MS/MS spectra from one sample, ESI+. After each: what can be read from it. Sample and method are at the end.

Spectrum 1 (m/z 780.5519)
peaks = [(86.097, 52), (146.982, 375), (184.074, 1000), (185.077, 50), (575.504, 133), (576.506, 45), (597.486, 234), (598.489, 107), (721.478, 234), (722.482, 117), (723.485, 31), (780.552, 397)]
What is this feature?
Mass differences fit C3H9N to 721.478. Best ion formula, uncertain: C42H80NNaO8P+. Class: Glycerophospholipids. Eluted at 568 s.

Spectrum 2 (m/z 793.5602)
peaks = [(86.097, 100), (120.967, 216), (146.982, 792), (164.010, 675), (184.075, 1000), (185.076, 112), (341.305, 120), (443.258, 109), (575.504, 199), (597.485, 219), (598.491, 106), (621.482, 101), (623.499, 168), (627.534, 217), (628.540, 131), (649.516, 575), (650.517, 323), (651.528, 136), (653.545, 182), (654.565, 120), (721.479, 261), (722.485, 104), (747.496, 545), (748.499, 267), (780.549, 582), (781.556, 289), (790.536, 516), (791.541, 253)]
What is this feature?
Best ion formula, uncertain: C45H79NO8P+. Eluted at 583 s.

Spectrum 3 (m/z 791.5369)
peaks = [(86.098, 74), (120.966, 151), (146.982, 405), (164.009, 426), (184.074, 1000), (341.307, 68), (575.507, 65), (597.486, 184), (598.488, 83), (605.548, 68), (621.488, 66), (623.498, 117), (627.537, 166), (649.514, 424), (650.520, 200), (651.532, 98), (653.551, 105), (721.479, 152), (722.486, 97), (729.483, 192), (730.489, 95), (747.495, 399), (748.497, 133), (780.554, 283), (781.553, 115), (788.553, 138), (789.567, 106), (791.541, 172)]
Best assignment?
Best ion formula, uncertain: C45H77NO8P+. The selected precursor is its M+1 isotope peak. Eluted at 584 s.

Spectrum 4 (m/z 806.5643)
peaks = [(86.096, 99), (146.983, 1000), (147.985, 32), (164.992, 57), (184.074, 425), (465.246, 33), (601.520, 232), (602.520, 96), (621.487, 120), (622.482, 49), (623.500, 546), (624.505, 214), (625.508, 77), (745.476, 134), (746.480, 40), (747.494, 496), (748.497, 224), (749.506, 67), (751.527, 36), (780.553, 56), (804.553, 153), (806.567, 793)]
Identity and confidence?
Mass differences fit C3H9N to 747.494. Best ion formula, uncertain: C44H82NNaO8P+. Eluted at 590 s.

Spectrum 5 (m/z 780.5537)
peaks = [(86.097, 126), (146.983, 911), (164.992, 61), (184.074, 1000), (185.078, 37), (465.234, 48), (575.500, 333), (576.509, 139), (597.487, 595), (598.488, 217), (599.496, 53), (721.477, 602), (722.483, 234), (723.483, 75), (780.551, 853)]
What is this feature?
Best ion formula, uncertain: C42H80NNaO8P+. Class: Glycerophospholipids. Eluted at 599 s.

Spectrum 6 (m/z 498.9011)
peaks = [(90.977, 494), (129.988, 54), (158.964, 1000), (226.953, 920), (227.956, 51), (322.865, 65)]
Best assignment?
Probably not a sample metabolite as such: salt cluster ion, C7H3O10F6Na6+. Eluted at 615 s.

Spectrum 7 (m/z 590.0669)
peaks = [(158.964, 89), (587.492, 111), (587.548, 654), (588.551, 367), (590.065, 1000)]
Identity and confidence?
Likely inorganic or metal-containing ion. Eluted at 616 s.

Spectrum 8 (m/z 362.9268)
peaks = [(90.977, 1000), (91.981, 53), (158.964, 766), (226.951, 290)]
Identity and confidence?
Likely inorganic or metal-containing ion. Eluted at 618 s.

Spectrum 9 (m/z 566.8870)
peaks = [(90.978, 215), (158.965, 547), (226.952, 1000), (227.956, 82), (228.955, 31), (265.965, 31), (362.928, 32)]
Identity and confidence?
Likely inorganic or metal-containing ion. Eluted at 618 s.

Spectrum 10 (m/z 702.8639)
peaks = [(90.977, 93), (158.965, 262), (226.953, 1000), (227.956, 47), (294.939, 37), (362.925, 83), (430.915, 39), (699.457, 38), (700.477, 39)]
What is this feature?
Probably not a sample metabolite as such: salt cluster ion, C7H14O21P2Na9+. A better scan would help confirm this. Eluted at 624 s.

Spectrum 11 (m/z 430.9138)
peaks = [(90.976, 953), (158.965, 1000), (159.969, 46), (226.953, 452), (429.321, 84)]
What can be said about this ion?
Likely inorganic or metal-containing ion. Eluted at 626 s.

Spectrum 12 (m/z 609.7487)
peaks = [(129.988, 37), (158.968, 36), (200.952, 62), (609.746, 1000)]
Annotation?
Likely inorganic or metal-containing ion. A better scan would help confirm this. Eluted at 629 s.

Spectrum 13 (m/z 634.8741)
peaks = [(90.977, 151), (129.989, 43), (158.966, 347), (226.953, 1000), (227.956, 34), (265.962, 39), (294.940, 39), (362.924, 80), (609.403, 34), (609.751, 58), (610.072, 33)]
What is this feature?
Likely inorganic or metal-containing ion. Eluted at 629 s.

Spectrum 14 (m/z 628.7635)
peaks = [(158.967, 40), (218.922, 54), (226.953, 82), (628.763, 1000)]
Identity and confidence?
Likely inorganic or metal-containing ion. Eluted at 644 s.

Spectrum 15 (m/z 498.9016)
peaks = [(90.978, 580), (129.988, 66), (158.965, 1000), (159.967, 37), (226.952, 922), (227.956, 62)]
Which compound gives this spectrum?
Probably not a sample metabolite as such: salt cluster ion, C7H3O10F6Na6+. Eluted at 645 s.

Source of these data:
Source: Mus musculus
Instrument: impact
Preparation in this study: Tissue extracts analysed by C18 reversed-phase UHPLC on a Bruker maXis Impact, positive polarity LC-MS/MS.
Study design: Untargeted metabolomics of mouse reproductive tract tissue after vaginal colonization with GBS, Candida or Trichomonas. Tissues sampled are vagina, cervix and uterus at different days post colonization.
Run details: material: cervix; method: C18 RP-UHPLC positive maXis Impact; treatment: GBS colonization
MassIVE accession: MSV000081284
